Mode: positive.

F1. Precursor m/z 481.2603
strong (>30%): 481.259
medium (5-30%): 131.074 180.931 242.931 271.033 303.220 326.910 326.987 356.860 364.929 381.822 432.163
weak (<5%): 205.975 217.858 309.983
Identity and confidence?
Best ion formula, uncertain: C20H42NaO11+. Another ion of the same compound would help confirm this. RT 161 s.

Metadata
Instrument: impact
Run details: run type: standard
Title: Porcine Gastric Mucin Impacts Pseudomonas aeruginosa Chemotype
Accession: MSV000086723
